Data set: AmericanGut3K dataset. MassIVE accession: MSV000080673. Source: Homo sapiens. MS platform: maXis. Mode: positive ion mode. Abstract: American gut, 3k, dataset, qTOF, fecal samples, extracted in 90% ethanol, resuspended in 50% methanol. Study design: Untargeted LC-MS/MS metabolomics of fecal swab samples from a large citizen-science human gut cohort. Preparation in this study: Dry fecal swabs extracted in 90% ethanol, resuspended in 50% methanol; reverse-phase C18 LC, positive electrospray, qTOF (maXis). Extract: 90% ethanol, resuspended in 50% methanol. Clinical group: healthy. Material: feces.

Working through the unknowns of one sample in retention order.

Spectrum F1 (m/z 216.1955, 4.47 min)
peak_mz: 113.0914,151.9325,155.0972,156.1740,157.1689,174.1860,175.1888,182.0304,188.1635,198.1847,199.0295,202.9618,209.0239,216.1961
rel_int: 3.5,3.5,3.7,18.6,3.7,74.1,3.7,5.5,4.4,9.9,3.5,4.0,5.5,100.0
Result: Ion C12H26NO2+, likely [M+H]+ of C12H25NO2; structure open. This scan alone may not settle the call. Confidence 0.92.
Peaks: 156.1740: C10H22N+ (loss of C2H4O2); 174.1860: C10H24NO+ (loss of C2H2O); 188.1635: C10H22NO2+ (loss of C2H4); 198.1847: C12H24NO+ (loss of H2O); 216.1961: precursor
Ranked candidates for C12H25NO2 [M+H]+: CC(=O)NCCCCCCCCCCO (in silico) (13%); CCCCCCCCN(CCO)C(C)=O (in silico) (4%); none of these (83%)

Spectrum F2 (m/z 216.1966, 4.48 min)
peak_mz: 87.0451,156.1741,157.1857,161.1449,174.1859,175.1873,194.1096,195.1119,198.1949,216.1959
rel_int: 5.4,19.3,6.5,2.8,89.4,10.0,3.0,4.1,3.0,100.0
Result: Ion C12H26NO2+, likely [M+H]+ of C12H25NO2; structure open. This scan alone may not settle the call. Confidence 0.92.
Peaks: 87.0451: C4H7O2+; 156.1741: C10H22N+ (loss of C2H4O2); 174.1859: C10H24NO+ (loss of C2H2O); 216.1959: precursor
Ranked candidates for C12H25NO2 [M+H]+: CC(=O)NCCCCCCCCCCO (in silico) (13%); CCCCCCCCN(CCO)C(C)=O (in silico) (4%); none of these (83%)

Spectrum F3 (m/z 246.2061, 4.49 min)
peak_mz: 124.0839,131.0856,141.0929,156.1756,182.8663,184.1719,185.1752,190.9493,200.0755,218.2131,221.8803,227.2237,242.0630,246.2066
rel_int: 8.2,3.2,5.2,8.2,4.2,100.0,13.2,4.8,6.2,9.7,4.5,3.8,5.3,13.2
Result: Tentative composition C13H28NO3+. This scan alone may not settle the call. Some main peaks are unassigned, so the spectrum may be mixed.

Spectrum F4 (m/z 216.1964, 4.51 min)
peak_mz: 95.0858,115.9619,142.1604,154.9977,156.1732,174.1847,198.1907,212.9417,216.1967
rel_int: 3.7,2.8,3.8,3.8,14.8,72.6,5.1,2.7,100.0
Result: Ion C12H26NO2+, likely [M+H]+ of C12H25NO2; structure open. This scan alone may not settle the call. Confidence 0.80.
Peaks: 95.0858: C7H11+; 174.1847: C10H24NO+ (loss of C2H2O); 216.1967: precursor

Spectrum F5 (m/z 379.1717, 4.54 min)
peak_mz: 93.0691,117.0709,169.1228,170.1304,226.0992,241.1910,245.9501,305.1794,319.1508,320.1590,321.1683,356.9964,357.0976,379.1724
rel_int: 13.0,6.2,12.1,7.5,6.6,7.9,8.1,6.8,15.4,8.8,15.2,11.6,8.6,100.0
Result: The ion is C18H28NaO7+. This scan alone may not settle the call.

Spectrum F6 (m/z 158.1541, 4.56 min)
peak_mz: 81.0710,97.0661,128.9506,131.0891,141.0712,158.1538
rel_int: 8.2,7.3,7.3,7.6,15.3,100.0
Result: Tentative composition C9H20NO+.

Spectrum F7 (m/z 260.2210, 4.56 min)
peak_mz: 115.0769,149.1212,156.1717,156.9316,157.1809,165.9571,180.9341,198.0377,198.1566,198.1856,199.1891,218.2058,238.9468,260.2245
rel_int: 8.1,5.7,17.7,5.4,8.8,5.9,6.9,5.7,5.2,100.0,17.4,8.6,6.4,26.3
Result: Tentative composition C14H30NO3+. This scan alone may not settle the call. Confidence 0.70.
Peaks: 198.1856: C12H24NO+ (loss of C2H6O2); 260.2245: precursor
Ranked candidates for C14H29NO3 [M+H]+: N-[2-(2-hydroxyethoxy)ethyl]decanamide, CCCCCCCCCC(=O)NCCOCCO (29%); none of these (71%)

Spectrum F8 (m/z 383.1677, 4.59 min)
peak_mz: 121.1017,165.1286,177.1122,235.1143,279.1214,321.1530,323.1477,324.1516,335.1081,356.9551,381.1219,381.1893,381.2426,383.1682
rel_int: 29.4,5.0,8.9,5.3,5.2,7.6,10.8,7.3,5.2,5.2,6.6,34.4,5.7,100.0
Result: Tentative composition C17H28NaO8+. This scan alone may not settle the call.
